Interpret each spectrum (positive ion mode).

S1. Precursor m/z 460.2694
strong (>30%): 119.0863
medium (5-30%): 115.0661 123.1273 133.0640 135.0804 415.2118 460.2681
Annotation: Candidate ion formulas, none certain: C26H38NO6+ (82% of fragment height). Neutral losses: C2H7N to 415.2118. Small ions: 119.0863 C9H11+. RT 1.6 min.

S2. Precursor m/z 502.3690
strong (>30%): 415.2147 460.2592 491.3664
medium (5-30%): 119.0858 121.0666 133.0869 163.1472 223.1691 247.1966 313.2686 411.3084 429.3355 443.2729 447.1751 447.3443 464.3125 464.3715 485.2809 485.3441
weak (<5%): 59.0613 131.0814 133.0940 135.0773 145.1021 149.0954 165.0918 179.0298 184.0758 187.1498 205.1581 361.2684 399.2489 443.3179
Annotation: Ion formula probably C27H52NO7+. This scan alone may not settle the call. Much of the strong signal is not assigned to this ion. RT 1.6 min.

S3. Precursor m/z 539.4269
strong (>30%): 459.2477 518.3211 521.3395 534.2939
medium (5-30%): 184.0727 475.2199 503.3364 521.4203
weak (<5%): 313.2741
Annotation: Ion formula probably C32H59O6+. This scan alone may not settle the call. Much of the strong signal is not assigned to this ion. RT 1.6 min.

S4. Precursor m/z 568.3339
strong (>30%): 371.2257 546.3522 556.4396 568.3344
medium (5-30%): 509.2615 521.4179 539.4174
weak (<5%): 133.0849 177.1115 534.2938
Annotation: Ion formula probably C28H52NNaO7P+. Much of the strong signal is not assigned to this ion. RT 1.6 min.

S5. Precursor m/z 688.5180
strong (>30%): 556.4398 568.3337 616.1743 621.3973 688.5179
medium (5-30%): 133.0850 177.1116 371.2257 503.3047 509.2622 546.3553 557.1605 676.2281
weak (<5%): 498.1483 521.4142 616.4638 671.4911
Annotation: Ion formula probably C34H74NO12+. This scan alone may not settle the call. Much of the strong signal is not assigned to this ion. RT 1.6 min.

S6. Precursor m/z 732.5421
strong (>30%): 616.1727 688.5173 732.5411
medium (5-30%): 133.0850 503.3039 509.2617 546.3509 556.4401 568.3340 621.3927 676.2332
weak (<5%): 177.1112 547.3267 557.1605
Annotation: Ion formula probably C36H78NO13+. This scan alone may not settle the call. RT 1.6 min.

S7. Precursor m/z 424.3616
strong (>30%): 239.1490 [C10H23O6+] 407.3370 [C22H47O6+ loss of NH3] 424.3626 [C22H50NO6+ (precursor)]
medium (5-30%): 89.0604 133.0857 177.1116
Annotation: [M+NH4]+ of C22H46O6; probably Laureth-5, CCCCCCCCCCCCOCCOCCOCCOCCOCCO or a near isomer. Likely class: Organooxygen compounds. RT 1.7 min.
Candidates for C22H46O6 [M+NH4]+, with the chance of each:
  Laureth-5, CCCCCCCCCCCCOCCOCCOCCOCCOCCO: 0.78
  CCCCCCCCCCC(C)OCCOCCOCCOCCOCCO: 0.04
  not listed: 0.18

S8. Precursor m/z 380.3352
strong (>30%): 133.0850 151.0958 [C6H15O4+] 195.1216 [C8H19O5+] 363.3098 [C20H43O5+ loss of NH3]
medium (5-30%): 89.0598 177.1124 298.2730 [C18H36NO2+ loss of C2H10O3] 319.2858 [C18H39O4+ loss of C2H7NO] 320.1954 336.3226 338.2076 380.3342 [C20H46NO5+ (precursor)]
Annotation: [M+NH4]+ of C20H42O5; probably 3,6,9,12-Tetraoxatetracosan-1-ol, CCCCCCCCCCCCOCCOCCOCCOCCO or a near isomer. Likely class: Organooxygen compounds. RT 1.9 min.
Candidates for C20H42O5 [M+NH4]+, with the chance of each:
  3,6,9,12-Tetraoxatetracosan-1-ol, CCCCCCCCCCCCOCCOCCOCCOCCO: 0.75
  2-[2-[2-[2-(3-methylundecoxy)ethoxy]ethoxy]ethoxy]ethanol, CCCCCCCCC(C)CCOCCOCCOCCOCCO: 0.04
  not listed: 0.21

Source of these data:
Organism or sample type: Homo sapiens
Sample: material: plasma
Project: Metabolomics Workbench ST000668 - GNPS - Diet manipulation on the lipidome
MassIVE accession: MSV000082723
